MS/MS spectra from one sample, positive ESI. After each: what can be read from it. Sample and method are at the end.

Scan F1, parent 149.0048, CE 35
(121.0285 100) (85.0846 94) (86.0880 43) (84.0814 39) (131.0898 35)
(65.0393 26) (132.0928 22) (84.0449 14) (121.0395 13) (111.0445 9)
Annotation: Not annotated. The spectrum may be mixed. It comes off at 15.3 min.

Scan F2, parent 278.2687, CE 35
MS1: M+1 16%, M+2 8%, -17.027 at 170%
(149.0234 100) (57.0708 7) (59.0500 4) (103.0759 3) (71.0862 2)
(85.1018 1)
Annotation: The ion is C15H36NO3+. This ion alone may not settle the call. It comes off at 15.2 min.

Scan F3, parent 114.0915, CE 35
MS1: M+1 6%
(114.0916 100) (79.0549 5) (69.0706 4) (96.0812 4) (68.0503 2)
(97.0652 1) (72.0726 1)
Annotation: [M+H]+ of C6H11NO, probably Caprolactam, OC1=NCCCCC1. Confidence 0.71. It comes off at 15.5 min.
Possible structures for C6H11NO [M+H]+ (probability): Caprolactam, OC1=NCCCCC1: 71% | other: 29%

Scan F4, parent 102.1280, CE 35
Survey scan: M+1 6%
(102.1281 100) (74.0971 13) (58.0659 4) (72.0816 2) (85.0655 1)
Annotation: [M+H]+ of C6H15N, probably Triethylamine, CCN(CC)CC. Class: Organonitrogen compounds. Confidence 0.77. It comes off at 15.5 min.
Possible structures for C6H15N [M+H]+ (probability): Triethylamine, CCN(CC)CC: 77% | other: 23%

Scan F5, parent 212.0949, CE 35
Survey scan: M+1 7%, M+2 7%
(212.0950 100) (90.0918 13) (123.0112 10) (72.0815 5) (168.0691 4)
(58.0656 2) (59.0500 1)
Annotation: The ion is C7H18NO4S+. Class: Organic sulfonic acids and derivatives. Confidence 1.00. It comes off at 15.3 min.
Possible structures for C7H17NO4S [M+H]+ (probability): C[N+](C)(CCO)CCCS(=O)(=O)[O-]: 30% | other: 70%

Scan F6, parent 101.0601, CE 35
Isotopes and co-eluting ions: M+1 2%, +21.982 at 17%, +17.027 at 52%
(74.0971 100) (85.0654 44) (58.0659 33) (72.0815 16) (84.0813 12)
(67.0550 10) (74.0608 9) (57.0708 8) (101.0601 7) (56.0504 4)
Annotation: Fragments with one fitting formula: 85.0654 C5H9O+. It comes off at 15.3 min.

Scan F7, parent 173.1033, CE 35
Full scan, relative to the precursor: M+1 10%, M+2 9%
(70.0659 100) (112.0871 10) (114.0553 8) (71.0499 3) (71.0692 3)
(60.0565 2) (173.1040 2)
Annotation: Assigned ions: 114.0553 C5H8NO2+, 112.0871 C5H10N3+, 70.0659 C4H8N+. C6H13N4O2+; most likely C6H12N4O2 as [M+H]+. No structure assigned. Confidence 0.83. It comes off at 15.6 min.

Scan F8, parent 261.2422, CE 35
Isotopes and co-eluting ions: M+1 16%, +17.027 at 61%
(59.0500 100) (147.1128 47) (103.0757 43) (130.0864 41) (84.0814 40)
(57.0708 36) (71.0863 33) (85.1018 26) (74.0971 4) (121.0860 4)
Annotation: Fragments with one fitting formula: 103.0757 C5H11O2+, 85.1018 C6H13+. It comes off at 15.3 min.

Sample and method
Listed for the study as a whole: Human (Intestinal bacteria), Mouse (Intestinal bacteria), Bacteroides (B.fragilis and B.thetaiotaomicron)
Acquired on: Thermo Q-Exactive HF
Study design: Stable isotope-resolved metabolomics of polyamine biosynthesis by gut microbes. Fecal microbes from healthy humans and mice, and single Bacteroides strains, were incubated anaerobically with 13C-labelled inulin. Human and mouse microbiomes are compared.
Method: HILIC-HRMS
Time: 24 h
Material: microbial cells
Treatment: 13C-labelled inulin tracer
Sample: sample source: Human feces
Project: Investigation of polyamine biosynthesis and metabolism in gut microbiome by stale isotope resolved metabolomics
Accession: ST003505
